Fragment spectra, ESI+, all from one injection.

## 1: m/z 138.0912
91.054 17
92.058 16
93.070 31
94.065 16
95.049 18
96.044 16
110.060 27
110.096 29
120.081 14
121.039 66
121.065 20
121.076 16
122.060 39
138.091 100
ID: Ion formula C8H12NO+; adduct and structure open. (p = 0.98). Eluted at 85 s.

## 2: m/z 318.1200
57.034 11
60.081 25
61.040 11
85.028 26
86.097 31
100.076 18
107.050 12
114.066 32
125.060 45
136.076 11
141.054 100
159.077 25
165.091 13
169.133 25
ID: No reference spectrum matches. Formula: undetermined. Small ions: 125.060 C7H9O2+, 114.066 C4H8N3O+, 86.097 C5H12N+. Eluted at 60 s.

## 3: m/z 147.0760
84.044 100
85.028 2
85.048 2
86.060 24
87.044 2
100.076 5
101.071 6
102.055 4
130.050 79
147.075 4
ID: [M+H]+ of C5H10N2O3, probably Glutamine, NC(=O)CCC(N)C(=O)O. (p = 0.89). Eluted at 89 s.
Chance of each structure for C5H10N2O3 [M+H]+: Glutamine, NC(=O)CCC(N)C(=O)O (0.89) | none of these (0.11)

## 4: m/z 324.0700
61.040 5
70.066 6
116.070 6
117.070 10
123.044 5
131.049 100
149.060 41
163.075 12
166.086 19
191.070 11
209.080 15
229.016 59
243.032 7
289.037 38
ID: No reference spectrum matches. Formula: undetermined. Small ions: 117.070 C9H9+, 116.070 C5H10NO2+, 70.066 C4H8N+. Eluted at 62 s.

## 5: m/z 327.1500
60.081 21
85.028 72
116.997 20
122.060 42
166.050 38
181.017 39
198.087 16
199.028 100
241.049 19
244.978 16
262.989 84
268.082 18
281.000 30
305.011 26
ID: Likely calcium adduct ion: CaC10H29N3O4S+. (p = 0.55). Eluted at 115 s.

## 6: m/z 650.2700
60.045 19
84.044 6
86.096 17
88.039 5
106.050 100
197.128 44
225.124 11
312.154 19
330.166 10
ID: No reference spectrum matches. Formula: undetermined. Small ions: 106.050 C3H8NO3+, 86.096 C5H12N+, 60.045 C2H6NO+. Eluted at 69 s.

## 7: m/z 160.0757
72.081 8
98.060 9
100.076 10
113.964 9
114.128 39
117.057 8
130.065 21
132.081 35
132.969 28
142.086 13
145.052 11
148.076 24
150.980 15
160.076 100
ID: Ion formula C10H10NO+; adduct and structure open. Eluted at 114 s.

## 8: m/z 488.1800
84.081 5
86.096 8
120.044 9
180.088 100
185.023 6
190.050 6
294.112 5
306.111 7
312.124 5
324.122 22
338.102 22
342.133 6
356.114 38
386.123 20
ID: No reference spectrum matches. Formula: undetermined. Small ions: 86.096 C5H12N+, 84.081 C5H10N+. Eluted at 70 s.

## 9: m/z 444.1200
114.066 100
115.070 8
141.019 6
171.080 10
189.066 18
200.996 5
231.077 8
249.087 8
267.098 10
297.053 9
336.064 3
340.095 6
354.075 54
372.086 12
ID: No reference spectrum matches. Formula: undetermined. Small ions: 141.019 C6H5O4+, 114.066 C4H8N3O+. Eluted at 72 s.

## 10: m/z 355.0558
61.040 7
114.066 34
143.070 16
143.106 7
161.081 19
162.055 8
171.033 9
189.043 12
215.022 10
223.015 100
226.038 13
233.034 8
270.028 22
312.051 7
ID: C12H16N2NaO7S+; most likely C12H16N2O7S as [M+Na]+. No structure assigned. This ion alone may not settle the call. (p = 0.72). Eluted at 52 s.

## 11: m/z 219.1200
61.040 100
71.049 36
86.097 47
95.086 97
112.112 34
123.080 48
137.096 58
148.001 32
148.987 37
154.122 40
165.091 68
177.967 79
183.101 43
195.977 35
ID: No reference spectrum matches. Formula: undetermined. Small ions: 112.112 C7H14N+, 95.086 C7H11+, 86.097 C5H12N+. Eluted at 72 s.

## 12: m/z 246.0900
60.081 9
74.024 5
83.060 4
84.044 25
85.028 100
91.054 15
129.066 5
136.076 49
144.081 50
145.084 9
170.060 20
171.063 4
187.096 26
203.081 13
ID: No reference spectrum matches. Formula: undetermined. Small ions: 144.081 C10H10N+, 136.076 C8H10NO+, 85.028 C4H5O2+. Eluted at 93 s.

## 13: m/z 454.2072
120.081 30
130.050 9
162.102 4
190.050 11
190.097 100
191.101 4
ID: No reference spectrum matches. Formula: undetermined. Small ions: 130.050 C5H8NO3+, 120.081 C8H10N+. Eluted at 92 s.

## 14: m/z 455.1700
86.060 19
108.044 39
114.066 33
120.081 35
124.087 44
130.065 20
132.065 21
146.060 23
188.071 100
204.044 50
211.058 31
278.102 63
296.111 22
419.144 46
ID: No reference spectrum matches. Formula: undetermined. Small ions: 124.087 C6H10N3+, 120.081 C8H10N+, 114.066 C4H8N3O+. Eluted at 52 s.

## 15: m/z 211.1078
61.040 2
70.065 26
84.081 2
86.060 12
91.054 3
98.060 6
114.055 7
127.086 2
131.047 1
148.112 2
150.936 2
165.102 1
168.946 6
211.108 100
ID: [M+H]+ of C10H14N2O3; a weak lead is Cyclic-Pro-hyp, O=C1C2CC(O)CN2C(=O)C2CCCN12 or something close to it. (p = 0.58). Eluted at 103 s.
Chance of each structure for C10H14N2O3 [M+H]+: Cyclic-Pro-hyp, O=C1C2CC(O)CN2C(=O)C2CCCN12 (0.58) | none of these (0.42)

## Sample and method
Organism: Homo sapiens
Instrument: Q Exactive
Preparation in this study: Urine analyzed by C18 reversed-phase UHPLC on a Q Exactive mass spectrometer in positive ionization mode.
Material: urine
Method: C18 RP-UHPLC positive mode, Q Exactive
Clinical group: healthy
Title: SEED Grants - - Urine
Tags: GNPS, Urine, SEED Grants, Metabolomics
Repository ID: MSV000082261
